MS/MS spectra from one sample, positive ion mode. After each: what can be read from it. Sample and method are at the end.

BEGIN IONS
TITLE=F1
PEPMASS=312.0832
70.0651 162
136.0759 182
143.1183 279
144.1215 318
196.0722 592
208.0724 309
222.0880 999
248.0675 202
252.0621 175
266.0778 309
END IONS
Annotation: Losses from the precursor: CH2O2 to 266.0778, C2H4O2 to 252.0621, CH2O2 + H2O to 248.0675. Fragments with one fitting formula: 136.0759 C8H10NO+, 70.0651 C4H8N+. Commonly read as 136.0759 (tyrosine immonium), 70.0651 (proline immonium), though other structures fit. No formula scored well. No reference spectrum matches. RT = 146 s

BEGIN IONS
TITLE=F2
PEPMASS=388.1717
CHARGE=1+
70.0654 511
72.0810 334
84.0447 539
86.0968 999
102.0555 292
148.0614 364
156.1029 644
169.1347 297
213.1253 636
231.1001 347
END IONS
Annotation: Fragments with one fitting formula: 148.0614 C6H6N5+, 102.0555 C4H8NO2+, 86.0968 C5H12N+, 84.0447 C4H6NO+, 72.0810 C4H10N+, 70.0654 C4H8N+. Commonly read as 86.0968 (leucine or isoleucine immonium), 84.0447 (glutamate or glutamine fragment), 70.0654 (proline immonium), though other structures fit. No formula scored well. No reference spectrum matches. RT = 138 s

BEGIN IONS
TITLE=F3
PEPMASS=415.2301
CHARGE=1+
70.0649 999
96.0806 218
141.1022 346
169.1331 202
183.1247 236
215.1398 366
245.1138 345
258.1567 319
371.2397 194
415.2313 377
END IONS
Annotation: Losses from the precursor: CO2 to 371.2397. Fragments with one fitting formula: 169.1331 C9H17N2O+, 141.1022 C7H13N2O+, 96.0806 C6H10N+, 70.0649 C4H8N+. Commonly read as 70.0649 (proline immonium), though other structures fit. No formula scored well. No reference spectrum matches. RT = 159 s

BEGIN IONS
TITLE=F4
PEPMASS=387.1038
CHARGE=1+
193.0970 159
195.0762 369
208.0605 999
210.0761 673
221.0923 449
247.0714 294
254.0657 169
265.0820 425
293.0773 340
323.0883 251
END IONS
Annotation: Ranked ion formulas (unconfirmed): C15H19N2O10+ (100% of fragment height). If right, neutral C15H18N2O10, [M+H]+. If C15H19N2O10+: fragment formulas: 323.0883 C14H15N2O7+, 293.0773 C13H13N2O6+, 265.0820 C12H13N2O5+, 254.0657 C11H12NO6+, 247.0714 C12H11N2O4+, 221.0923 C11H13N2O3+, 210.0761 C10H12NO4+, 208.0605 C10H10NO4+, 195.0762 C9H11N2O3+, 193.0970 C10H13N2O2+. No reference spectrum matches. RT = 169 s

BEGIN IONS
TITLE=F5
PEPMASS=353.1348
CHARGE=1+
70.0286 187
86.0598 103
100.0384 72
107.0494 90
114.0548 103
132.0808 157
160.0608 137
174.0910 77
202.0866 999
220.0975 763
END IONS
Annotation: Ion formula probably C16H21N2O7+. Confidence 0.60. RT = 178 s.
Peaks: 220.0975 = C12H14NO3+; 202.0866 = C12H12NO2+; 174.0910 = C11H12NO+; 160.0608 = C6H10NO4+; 132.0808 = C9H10N+; 114.0548 = C5H8NO2+; 107.0494 = C7H7O+; 100.0384 = C4H6NO2+; 86.0598 = C4H8NO+; 70.0286 = C3H4NO+

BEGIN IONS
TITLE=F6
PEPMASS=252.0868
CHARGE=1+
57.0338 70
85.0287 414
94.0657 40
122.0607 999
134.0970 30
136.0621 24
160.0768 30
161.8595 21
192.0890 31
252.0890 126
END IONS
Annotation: C12H14NO5+; most likely C12H13NO5 as [M+H]+. No structure assigned. This scan alone may not settle the call. Confidence 0.74. RT = 196 s.
Possible structures for C12H13NO5 [M+H]+ (probability): O=C1OC(CO)CN1c1ccc2c(c1)OCCO2, p=0.10; C=CCC(C=O)=C1OC2CC(=O)N2C1C(=O)OC, p=0.04; COC(=O)C1CCC(=O)N1CC(=O)c1ccco1, p=0.04; something else, p=0.82
Peaks: 252.0890 = C12H14NO5+ (precursor); 122.0607 = C7H8NO+; 85.0287 = C4H5O2+; 57.0338 = C3H5O+

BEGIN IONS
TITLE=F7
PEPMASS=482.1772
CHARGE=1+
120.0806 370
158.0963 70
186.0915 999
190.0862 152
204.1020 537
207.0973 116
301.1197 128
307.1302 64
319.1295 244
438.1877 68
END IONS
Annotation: Fragments with one fitting formula: 158.0963 C11H12N+, 120.0806 C8H10N+. Commonly read as 120.0806 (phenylalanine immonium), though other structures fit. Ranked ion formulas (unconfirmed): C21H28N3O10+ (100% of fragment height). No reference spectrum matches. RT = 172 s

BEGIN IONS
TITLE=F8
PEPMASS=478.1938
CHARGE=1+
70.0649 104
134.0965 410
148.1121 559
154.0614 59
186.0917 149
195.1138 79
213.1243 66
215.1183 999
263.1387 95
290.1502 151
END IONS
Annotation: Fragments with one fitting formula: 148.1121 C10H14N+, 134.0965 C9H12N+, 70.0649 C4H8N+. No formula scored well. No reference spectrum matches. RT = 169 s

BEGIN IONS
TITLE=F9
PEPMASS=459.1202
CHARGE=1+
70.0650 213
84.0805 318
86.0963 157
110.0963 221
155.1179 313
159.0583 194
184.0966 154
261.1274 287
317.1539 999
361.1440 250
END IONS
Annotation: Ion formula probably C15H28N2O10PS+. Confidence 0.58. RT = 165 s.
Possible structures for C15H27N2O10PS [M+H]+ (probability): CC(C)(COP(=O)(O)O)C(O)C(=O)NCCC(=O)NCCSC(=O)CCC(=O)O, p=0.26; CC(C(=O)O)C(=O)SCCNC(=O)CCNC(=O)C(O)C(C)(C)COP(=O)(O)O, p=0.07; CC(C)(COP(=O)(O)O)C(O)C(=O)NCCC(=O)NCCCSC(=O)CC(=O)O (in silico), p=0.03; something else, p=0.64
Peaks: 261.1274 = C11H21N2O3S+; 184.0966 = C9H14NO3+; 159.0583 = C6H11N2OS+; 155.1179 = C8H15N2O+; 110.0963 = C7H12N+; 86.0963 = C5H12N+; 84.0805 = C5H10N+; 70.0650 = C4H8N+

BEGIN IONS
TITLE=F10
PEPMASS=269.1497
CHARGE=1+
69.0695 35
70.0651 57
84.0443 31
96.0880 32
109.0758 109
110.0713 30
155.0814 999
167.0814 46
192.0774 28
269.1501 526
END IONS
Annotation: Ion formula probably C13H21N2O4+. Confidence 0.53. RT = 167 s.
Peaks: 269.1501 = C13H21N2O4+ (precursor); 167.0814 = C8H11N2O2+; 155.0814 = C7H11N2O2+; 109.0758 = C6H9N2+; 70.0651 = C4H8N+

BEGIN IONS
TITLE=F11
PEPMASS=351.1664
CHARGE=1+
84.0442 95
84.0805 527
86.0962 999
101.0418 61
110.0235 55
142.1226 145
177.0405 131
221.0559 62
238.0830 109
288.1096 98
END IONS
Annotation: Ion formula probably C16H23N4O5+. Confidence 0.65. RT = 150 s.
Peaks: 238.0830 = C12H14O5+•; 221.0559 = C10H9N2O4+; 177.0405 = C7H5N4O2+; 142.1226 = C8H16NO+; 110.0235 = C5H4NO2+; 86.0962 = C5H12N+; 84.0805 = C5H10N+; 84.0442 = C4H6NO+

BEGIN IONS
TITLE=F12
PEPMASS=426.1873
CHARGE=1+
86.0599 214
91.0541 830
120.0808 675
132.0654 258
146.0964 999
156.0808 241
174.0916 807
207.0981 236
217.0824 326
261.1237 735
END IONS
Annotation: Ranked ion formulas (unconfirmed): C19H28N3O8+ (100% of fragment height). If right, neutral C19H27N3O8, [M+H]+. If C19H28N3O8+: fragments: 261.1237 C14H17N2O3+, 217.0824 C8H13N2O5+, 207.0981 C7H15N2O5+, 174.0916 C11H12NO+, 156.0808 C11H10N+, 146.0964 C10H12N+, 132.0654 C5H10NO3+, 120.0808 C8H10N+, 91.0541 C7H7+, 86.0599 C4H8NO+. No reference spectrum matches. RT = 140 s

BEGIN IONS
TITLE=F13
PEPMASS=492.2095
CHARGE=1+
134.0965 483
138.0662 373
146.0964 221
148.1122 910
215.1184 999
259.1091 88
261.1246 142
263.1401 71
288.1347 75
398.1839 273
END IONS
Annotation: Fragments with one fitting formula: 148.1122 C10H14N+, 146.0964 C10H12N+, 138.0662 C6H8N3O+, 134.0965 C9H12N+. No formula scored well. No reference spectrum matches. RT = 169 s

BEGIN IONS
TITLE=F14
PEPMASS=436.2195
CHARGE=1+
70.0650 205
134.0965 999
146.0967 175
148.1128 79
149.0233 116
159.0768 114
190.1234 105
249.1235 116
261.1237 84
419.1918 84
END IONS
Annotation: Ion formula probably C20H30N5O6+. Confidence 0.80. RT = 157 s.
Peaks: 419.1918 = C20H27N4O6+; 261.1237 = C14H17N2O3+; 249.1235 = C13H17N2O3+; 190.1234 = C12H16NO+; 159.0768 = C6H11N2O3+; 149.0233 = C8H5O3+; 148.1128 = C10H14N+; 146.0967 = C10H12N+; 134.0965 = C9H12N+; 70.0650 = C4H8N+

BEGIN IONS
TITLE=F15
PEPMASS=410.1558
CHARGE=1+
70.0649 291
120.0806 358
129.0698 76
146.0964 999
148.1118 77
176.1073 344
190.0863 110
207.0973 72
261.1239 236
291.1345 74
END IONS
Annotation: Ion formula probably C18H24N3O8+. This scan alone may not settle the call. Confidence 0.68. RT = 138 s.
Possible structures for C18H23N3O8 [M+H]+ (probability): Glu-Phe-Asp, NC(CCC(=O)O)C(=O)NC(Cc1ccccc1)C(=O)NC(CC(=O)O)C(=O)O, p=0.41; something else, p=0.59
Peaks: 291.1345 = C15H19N2O4+; 261.1239 = C14H17N2O3+; 207.0973 = C7H15N2O5+; 190.0863 = C11H12NO2+; 176.1073 = C11H14NO+; 148.1118 = C10H14N+; 146.0964 = C10H12N+; 129.0698 = C10H9+; 120.0806 = C8H10N+; 70.0649 = C4H8N+

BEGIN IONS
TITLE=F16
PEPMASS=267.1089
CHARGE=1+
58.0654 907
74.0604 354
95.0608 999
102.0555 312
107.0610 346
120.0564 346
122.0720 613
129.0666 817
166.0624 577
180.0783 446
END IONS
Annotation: C11H15N4O4+; most likely C11H14N4O4 as [M+H]+. No structure assigned. Confidence 0.76. RT = 157 s.
Peaks: 166.0624 = C9H10O3+•; 129.0666 = C5H9N2O2+; 122.0720 = C6H8N3+; 107.0610 = C6H7N2+; 102.0555 = C4H8NO2+; 95.0608 = C5H7N2+; 74.0604 = C3H8NO+; 58.0654 = C3H8N+

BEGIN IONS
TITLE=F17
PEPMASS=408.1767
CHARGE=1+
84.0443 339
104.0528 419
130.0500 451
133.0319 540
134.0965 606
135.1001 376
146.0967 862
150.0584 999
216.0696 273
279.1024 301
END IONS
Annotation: Fragments with one fitting formula: 146.0967 C10H12N+, 134.0965 C9H12N+, 130.0500 C5H8NO3+, 84.0443 C4H6NO+. Commonly read as 84.0443 (glutamate or glutamine fragment), though other structures fit. No formula scored well. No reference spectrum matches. RT = 151 s

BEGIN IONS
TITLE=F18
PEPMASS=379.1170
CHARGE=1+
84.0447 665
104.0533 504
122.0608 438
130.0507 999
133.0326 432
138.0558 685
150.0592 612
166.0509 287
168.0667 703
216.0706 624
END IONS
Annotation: Fragments with one fitting formula: 84.0447 C4H6NO+. Commonly read as 84.0447 (glutamate or glutamine fragment), though other structures fit. No formula scored well. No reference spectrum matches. RT = 166 s

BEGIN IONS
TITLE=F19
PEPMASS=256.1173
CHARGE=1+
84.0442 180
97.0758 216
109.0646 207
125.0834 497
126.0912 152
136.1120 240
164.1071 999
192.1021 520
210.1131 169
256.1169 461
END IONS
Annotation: Ranked ion formulas (unconfirmed): C12H18NO5+ (88% of fragment height). If right, neutral C12H17NO5, [M+H]+. If C12H18NO5+: fragments: 210.1131 C11H16NO3+, 192.1021 C11H14NO2+, 164.1071 C10H14NO+, 136.1120 C9H14N+, 126.0912 C7H12NO+, 109.0646 C7H9O+, 84.0442 C4H6NO+. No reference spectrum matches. RT = 153 s

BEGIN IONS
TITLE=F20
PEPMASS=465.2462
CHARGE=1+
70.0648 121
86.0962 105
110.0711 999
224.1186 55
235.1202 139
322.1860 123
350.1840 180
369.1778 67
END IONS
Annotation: Fragments with one fitting formula: 110.0711 C5H8N3+, 86.0962 C5H12N+, 70.0648 C4H8N+. Commonly read as 110.0711 (histidine immonium), though other structures fit. Ranked ion formulas (unconfirmed): C21H33N6O6+ (100% of fragment height). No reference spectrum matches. RT = 180 s

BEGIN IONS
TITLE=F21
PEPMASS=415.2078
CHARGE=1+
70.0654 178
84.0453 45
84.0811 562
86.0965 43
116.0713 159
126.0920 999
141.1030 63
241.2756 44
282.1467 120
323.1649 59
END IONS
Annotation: Fragments with one fitting formula: 84.0811 C5H10N+, 70.0654 C4H8N+. Commonly read as 84.0811 (lysine or pipecolate immonium), 70.0654 (proline immonium), though other structures fit. No formula scored well. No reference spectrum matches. RT = 146 s

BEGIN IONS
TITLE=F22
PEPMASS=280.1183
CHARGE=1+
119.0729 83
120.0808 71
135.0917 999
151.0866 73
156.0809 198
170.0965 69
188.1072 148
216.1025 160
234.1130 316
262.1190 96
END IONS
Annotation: Losses from the precursor: CH2O2 to 234.1130, CH2O2 + H2O to 216.1025. Fragments with one fitting formula: 170.0965 C12H12N+, 156.0809 C11H10N+, 151.0866 C8H11N2O+, 135.0917 C8H11N2+, 120.0808 C8H10N+. No formula scored well. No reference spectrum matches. RT = 144 s

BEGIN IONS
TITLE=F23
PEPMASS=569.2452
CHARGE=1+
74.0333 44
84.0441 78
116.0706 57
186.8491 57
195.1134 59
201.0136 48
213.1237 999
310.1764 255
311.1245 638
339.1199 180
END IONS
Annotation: Fragments with one fitting formula: 116.0706 C5H10NO2+, 84.0441 C4H6NO+. No formula scored well. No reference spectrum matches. RT = 141 s

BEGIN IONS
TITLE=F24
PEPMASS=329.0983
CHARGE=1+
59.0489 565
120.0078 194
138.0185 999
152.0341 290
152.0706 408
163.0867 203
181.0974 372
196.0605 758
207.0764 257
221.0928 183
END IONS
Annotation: Ion formula probably C13H17N2O8+. Confidence 0.59. RT = 182 s.
Peaks: 221.0928 = C11H13N2O3+; 207.0764 = C10H11N2O3+; 196.0605 = C9H10NO4+; 181.0974 = C9H13N2O2+; 163.0867 = C9H11N2O+; 152.0706 = C8H10NO2+; 152.0341 = C7H6NO3+; 138.0185 = C6H4NO3+; 59.0489 = C3H7O+

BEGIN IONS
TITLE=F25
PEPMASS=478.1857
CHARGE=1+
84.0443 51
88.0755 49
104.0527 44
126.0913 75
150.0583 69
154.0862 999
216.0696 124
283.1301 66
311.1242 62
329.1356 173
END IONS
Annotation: Fragments with one fitting formula: 154.0862 C8H12NO2+, 126.0913 C7H12NO+, 84.0443 C4H6NO+. Ranked ion formulas (unconfirmed): C19H32N3O9S+ (93% of fragment height). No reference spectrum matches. RT = 152 s

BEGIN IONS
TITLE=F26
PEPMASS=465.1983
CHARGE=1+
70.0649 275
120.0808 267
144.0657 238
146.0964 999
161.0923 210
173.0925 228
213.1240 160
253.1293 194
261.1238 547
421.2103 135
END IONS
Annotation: Ion formula probably C21H29N4O8+. Another ion of the same compound would help confirm this. Confidence 0.64. RT = 139 s.
Peaks: 261.1238 = C14H17N2O3+; 253.1293 = C11H17N4O3+; 213.1240 = C10H17N2O3+; 173.0925 = C7H13N2O3+; 161.0923 = C6H13N2O3+; 146.0964 = C10H12N+; 144.0657 = C6H10NO3+; 120.0808 = C8H10N+; 70.0649 = C4H8N+

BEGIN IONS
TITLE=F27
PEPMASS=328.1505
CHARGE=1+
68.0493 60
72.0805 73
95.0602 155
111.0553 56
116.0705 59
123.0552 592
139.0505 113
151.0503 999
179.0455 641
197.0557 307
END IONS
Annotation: C14H22N3O6+; most likely C14H21N3O6 as [M+H]+. No structure assigned. Class: Carboxylic acids and derivatives. Confidence 0.81. RT = 194 s.
Peaks: 197.0557 = C8H9N2O4+; 179.0455 = C8H7N2O3+; 151.0503 = C7H7N2O2+; 139.0505 = C6H7N2O2+; 123.0552 = C6H7N2O+; 116.0705 = C5H10NO2+; 111.0553 = C5H7N2O+; 95.0602 = C5H7N2+; 72.0805 = C4H10N+; 68.0493 = C4H6N+

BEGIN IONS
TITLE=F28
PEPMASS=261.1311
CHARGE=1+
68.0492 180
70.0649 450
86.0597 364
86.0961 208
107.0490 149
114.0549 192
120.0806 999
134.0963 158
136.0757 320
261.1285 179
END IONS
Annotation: Fragments with one fitting formula: 136.0757 C8H10NO+, 134.0963 C9H12N+, 120.0806 C8H10N+, 114.0549 C5H8NO2+, 107.0490 C7H7O+, 86.0961 C5H12N+, 86.0597 C4H8NO+, 70.0649 C4H8N+, 68.0492 C4H6N+. Commonly read as 136.0757 (tyrosine immonium), 120.0806 (phenylalanine immonium), 86.0961 (leucine or isoleucine immonium), though other structures fit. No formula scored well. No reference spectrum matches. RT = 140 s

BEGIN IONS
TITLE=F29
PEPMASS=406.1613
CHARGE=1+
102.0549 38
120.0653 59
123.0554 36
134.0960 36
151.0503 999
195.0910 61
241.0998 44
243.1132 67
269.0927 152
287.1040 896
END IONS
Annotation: Ion formula probably C19H24N3O7+. Confidence 0.65. RT = 180 s.
Peaks: 287.1040 = C18H13N3O+•; 269.0927 = C15H13N2O3+; 243.1132 = C14H15N2O2+; 195.0910 = C13H11N2+; 151.0503 = C7H7N2O2+; 120.0653 = C4H10NO3+

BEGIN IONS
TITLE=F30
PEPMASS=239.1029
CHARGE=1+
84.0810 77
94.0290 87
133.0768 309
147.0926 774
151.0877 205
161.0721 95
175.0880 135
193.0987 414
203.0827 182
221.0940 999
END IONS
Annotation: Composition C11H15N2O4+; not identified further. Another ion of the same compound would help confirm this. RT = 193 s

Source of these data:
Species: Amycolatopsis japonicum
Instrument: Orbitrap ID-X
Study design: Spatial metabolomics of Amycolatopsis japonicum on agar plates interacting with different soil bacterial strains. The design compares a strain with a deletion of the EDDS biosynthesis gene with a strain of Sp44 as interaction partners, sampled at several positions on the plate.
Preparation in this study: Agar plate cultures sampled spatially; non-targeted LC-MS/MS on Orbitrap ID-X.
Setting: agar plate
Data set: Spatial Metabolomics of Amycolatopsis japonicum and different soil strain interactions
